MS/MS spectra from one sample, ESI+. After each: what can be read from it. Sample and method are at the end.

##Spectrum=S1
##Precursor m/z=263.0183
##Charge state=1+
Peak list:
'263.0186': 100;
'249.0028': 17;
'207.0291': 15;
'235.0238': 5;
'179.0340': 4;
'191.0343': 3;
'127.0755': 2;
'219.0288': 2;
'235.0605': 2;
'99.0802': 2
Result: Tentative composition C12H7O7+. Estimated probability 0.79. Observed at 2.3 min.
Assigned peaks: 179.0340: C9H7O4+ (C3O3 lost); 191.0343: C10H7O4+ (C2O3 lost); 207.0291: C10H7O5+ (C2O2 lost); 219.0288: C11H7O5+ (CO2 lost); 235.0238: C11H7O6+ (CO lost); 263.0186: C12H7O7+ (precursor)

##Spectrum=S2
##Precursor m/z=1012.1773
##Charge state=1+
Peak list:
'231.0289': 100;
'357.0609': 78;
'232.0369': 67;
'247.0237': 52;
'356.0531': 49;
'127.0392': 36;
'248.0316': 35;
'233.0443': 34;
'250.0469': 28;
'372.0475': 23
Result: Likely formula C48H34O24 ([M+NH4]+, ion C48H38NO24+). Estimated probability 0.82. Observed at 2.3 min.
Assigned peaks: 127.0392: C6H7O3+; 231.0289: C12H7O5+; 232.0369: C12H8O5+•; 233.0443: C12H9O5+; 247.0237: C12H7O6+; 248.0316: C12H8O6+•; 250.0469: C12H10O6+•; 356.0531: C18H12O8+•; 357.0609: C18H13O8+; 372.0475: C18H12O9+•
Structure candidates for C48H34O24 [M+NH4]+, most likely first: Octaphlorethol A, Oc1cc(O)cc(Oc2c(O)cc(Oc3c(O)cc(Oc4c(O)cc(Oc5cc(O)c(Oc6cc(O)c(Oc7cc(O)c(Oc8c(O)cc(O)cc8O)c(O)c7)c(O)c6)c(O)c5)cc4O)cc3O)cc2O)c1 (0.07); Oc1cc(O)cc(Oc2c(Oc3c(O)cc(Oc4c(O)cc(O)cc4O)c(-c4c(O)cc(O)cc4O)c3O)cc(O)cc2Oc2c(O)cc(Oc3c(O)cc(O)cc3O)c(-c3c(O)cc(O)cc3O)c2O)c1 (0.03); something else (0.90)

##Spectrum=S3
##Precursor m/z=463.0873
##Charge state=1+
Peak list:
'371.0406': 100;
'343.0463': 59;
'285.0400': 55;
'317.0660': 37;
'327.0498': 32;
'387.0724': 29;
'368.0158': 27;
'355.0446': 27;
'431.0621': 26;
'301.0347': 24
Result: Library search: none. No confident formula. Losses from the precursor: CH4O to 431.0621, C6H10O5 to 301.0347. Observed at 2.3 min.

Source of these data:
Source given for the study: environmental samples
Acquired on: Q Exactive
Preparation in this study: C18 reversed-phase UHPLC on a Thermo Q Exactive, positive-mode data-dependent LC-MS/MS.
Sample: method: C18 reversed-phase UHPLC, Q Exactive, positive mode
Project: EMP 500 Metabolomics
Tags: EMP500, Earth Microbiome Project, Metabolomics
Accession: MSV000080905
